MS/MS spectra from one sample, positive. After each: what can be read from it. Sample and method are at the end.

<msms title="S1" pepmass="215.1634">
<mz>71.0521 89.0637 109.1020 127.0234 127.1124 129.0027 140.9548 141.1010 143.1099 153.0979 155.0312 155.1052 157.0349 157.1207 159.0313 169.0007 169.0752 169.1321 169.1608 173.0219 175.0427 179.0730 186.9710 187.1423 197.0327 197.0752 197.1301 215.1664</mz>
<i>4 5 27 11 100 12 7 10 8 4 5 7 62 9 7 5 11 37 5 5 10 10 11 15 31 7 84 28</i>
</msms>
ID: Ion formula probably C12H23O3+. The call may need more than this one scan. tR 10.2 min.

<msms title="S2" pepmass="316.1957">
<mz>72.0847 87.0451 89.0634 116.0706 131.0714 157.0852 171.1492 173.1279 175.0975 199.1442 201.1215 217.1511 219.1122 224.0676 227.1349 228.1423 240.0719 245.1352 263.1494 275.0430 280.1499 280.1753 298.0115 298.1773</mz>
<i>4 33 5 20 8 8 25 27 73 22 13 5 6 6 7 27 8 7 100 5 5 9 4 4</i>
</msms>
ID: Fragments with one fitting formula: 131.0714 C6H11O3+, 116.0706 C5H10NO2+, 87.0451 C4H7O2+. tR 10.4 min.

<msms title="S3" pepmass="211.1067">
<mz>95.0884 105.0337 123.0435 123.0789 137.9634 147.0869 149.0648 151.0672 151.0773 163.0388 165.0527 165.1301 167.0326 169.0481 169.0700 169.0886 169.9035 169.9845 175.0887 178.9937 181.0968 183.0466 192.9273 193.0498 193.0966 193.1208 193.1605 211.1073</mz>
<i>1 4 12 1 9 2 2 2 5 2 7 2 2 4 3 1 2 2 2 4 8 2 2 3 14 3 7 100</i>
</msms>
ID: Neutral losses: H2O to 193.0966, CH2O to 181.0968. tR 10.6 min.

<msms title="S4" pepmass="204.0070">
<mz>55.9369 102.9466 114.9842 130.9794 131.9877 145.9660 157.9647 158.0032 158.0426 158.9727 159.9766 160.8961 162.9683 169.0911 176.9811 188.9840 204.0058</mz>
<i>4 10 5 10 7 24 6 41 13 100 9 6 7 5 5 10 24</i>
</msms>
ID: Likely inorganic or metal-containing ion. (p = 0.80). tR 10.3 min.

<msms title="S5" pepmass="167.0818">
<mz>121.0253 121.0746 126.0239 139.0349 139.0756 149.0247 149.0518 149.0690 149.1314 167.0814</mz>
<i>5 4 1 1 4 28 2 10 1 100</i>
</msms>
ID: C8H11N2O2+; most likely C8H10N2O2 as [M+H]+. No structure assigned. tR 10.6 min.

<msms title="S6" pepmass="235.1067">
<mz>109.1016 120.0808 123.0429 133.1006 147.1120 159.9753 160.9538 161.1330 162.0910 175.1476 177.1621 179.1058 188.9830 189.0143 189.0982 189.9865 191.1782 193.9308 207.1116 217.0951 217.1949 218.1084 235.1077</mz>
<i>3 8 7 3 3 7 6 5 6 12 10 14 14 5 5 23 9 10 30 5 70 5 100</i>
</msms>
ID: Ion formula probably C12H15N2O3+. tR 9.7 min.

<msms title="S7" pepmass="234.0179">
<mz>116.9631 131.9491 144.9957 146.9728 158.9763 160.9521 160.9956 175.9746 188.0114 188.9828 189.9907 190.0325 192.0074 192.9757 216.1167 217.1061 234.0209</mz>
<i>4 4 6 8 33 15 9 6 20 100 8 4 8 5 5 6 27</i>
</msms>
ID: Likely inorganic or metal-containing ion. (p = 0.80). tR 10.2 min.

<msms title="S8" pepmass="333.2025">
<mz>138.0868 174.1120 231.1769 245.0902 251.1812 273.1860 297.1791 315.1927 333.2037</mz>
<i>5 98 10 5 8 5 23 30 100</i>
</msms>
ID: Ion formula probably C15H29N2O6+. This scan alone may not settle the call. (p = 0.73). tR 10.4 min.
Peak assignments: 333.2037 C15H29N2O6+ precursor; 315.1927 C15H27N2O5+ (H2O lost); 174.1120 C8H16NO3+

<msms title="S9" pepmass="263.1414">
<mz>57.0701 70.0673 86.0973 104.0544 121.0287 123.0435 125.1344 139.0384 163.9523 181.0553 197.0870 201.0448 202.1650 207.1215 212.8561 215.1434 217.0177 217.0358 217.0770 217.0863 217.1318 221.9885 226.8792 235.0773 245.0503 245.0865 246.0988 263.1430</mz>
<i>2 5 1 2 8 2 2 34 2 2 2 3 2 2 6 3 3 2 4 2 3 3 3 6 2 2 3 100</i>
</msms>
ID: Fragments with one fitting formula: 57.0701 C4H9+. Ranked ion formulas (unconfirmed): C14H19N2O3+ (33% of fragment height). tR 10.0 min.

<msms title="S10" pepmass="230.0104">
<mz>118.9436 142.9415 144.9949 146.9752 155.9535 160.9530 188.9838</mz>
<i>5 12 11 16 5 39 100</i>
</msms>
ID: Likely inorganic or metal-containing ion. (p = 0.80). tR 10.2 min.

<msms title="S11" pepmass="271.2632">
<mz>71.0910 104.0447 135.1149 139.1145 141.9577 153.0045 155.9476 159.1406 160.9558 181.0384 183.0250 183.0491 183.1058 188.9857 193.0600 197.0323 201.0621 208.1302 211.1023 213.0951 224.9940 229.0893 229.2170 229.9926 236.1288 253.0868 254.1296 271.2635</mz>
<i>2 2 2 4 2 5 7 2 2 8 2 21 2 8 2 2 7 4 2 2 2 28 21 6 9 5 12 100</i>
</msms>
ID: Ion formula probably C17H35O2+. tR 10.2 min.

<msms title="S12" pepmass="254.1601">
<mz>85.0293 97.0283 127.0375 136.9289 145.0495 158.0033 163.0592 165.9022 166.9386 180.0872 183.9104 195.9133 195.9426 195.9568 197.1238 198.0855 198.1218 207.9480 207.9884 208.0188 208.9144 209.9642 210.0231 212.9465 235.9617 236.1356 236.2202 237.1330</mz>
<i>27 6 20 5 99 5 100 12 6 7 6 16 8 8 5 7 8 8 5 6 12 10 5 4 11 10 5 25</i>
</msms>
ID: C10H24NO6+; most likely C10H20O6 as [M+NH4]+. No structure assigned. Some main peaks are unassigned, so the spectrum may be mixed. tR 9.1 min.

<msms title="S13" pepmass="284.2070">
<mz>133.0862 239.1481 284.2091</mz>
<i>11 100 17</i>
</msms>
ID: Tentatively 3,6,9,12,15-Pentaoxaheptadecan-1-ol, CCOCCOCCOCCOCCOCCO (C12H26O6, [M+NH4]+). Class: Organooxygen compounds. (p = 0.51). tR 10.2 min.
Peak assignments: 284.2091 C12H30NO6+ precursor; 239.1481 C10H23O6+ (C2H7N lost); 133.0862 C6H13O3+
Possible structures for C12H26O6 [M+NH4]+ (probability): 3,6,9,12,15-Pentaoxaheptadecan-1-ol, CCOCCOCCOCCOCCOCCO (0.51); none of these (0.49)

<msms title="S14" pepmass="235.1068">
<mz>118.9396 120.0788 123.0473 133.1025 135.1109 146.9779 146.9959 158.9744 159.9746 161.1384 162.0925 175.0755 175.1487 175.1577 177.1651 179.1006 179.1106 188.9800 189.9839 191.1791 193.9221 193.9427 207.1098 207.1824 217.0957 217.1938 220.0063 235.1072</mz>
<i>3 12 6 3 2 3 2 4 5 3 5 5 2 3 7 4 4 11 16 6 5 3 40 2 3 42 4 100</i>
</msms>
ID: Ion formula probably C12H15N2O3+. tR 10.5 min.

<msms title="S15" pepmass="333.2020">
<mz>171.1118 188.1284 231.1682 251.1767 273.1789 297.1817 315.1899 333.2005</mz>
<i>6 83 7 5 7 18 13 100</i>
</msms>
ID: Neutral losses: H2O to 315.1899, 2 H2O to 297.1817. Ranked ion formulas (unconfirmed): C15H29N2O6+ (52% of fragment height). Top candidate: [M+H]+ of C15H28N2O6. If C15H29N2O6+: fragment formulas: 315.1899 C15H27N2O5+, 297.1817 C15H25N2O4+, 251.1767 C14H23N2O2+, 188.1284 C9H18NO3+. tR 9.4 min.

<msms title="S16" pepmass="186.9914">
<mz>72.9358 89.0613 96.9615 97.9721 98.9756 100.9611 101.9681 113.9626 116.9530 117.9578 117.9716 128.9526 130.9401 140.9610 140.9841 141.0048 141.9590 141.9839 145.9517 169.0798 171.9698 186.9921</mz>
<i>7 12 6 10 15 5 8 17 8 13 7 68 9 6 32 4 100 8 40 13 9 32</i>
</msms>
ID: Likely inorganic or metal-containing ion. (p = 0.80). tR 10.3 min.

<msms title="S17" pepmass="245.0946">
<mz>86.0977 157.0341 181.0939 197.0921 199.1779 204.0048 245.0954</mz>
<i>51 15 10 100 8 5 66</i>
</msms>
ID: C10H17N2O3S+; most likely C10H16N2O3S as [M+H]+. No structure assigned. Class: Carboxylic acids and derivatives. This scan alone may not settle the call. (p = 0.86). tR 10.2 min.
Peak assignments: 245.0954 C10H17N2O3S+ precursor; 197.0921 C9H13N2O3+ (CH4S lost); 86.0977 C5H12N+
Possible structures for C10H16N2O3S [M+H]+ (probability): CSCCC1NC(=O)C2CC(O)CN2C1=O (0.35); CSCCC1N=C(O)C2CCC(O)N2C1=O (in silico) (0.05); CSCCC1NC(=O)C2C(O)CCN2C1=O (in silico) (0.03); none of these (0.57)

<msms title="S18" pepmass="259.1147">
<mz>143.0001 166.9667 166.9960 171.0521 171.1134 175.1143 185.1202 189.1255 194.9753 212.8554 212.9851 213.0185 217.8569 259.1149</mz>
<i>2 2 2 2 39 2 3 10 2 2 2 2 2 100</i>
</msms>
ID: Ion formula probably C10H20NaO6+. Another ion of the same compound would help confirm this. tR 9.0 min.

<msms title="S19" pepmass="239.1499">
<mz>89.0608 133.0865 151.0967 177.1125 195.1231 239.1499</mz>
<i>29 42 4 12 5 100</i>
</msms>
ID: [M+H]+ of C10H22O6, probably pentaethylene glycol, OCCOCCOCCOCCOCCO. Class: Organooxygen compounds. (p = 0.89). tR 10.1 min.
Peak assignments: 239.1499 C10H23O6+ precursor; 195.1231 C8H19O5+ (C2H4O lost); 177.1125 C8H17O4+ from *CCOCCOCCOCCO; 151.0967 C6H15O4+ from *OCCOCCOCCO; 133.0865 C6H13O3+ from *CCOCCOCCO; 89.0608 C4H9O2+ from *CCOCCO
Possible structures for C10H22O6 [M+H]+ (probability): pentaethylene glycol, OCCOCCOCCOCCOCCO (0.89); none of these (0.11)

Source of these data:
Organism: Aspergillus sydowii
Instrument: TripleTOF 5600
This injection: strain: EXF-12860; method: TripleTOF 5600+ positive, Phenyl-Hexyl nanoLC; material: culture supernatant; time: 4 days; treatment: 5.13 M NaCl
Project: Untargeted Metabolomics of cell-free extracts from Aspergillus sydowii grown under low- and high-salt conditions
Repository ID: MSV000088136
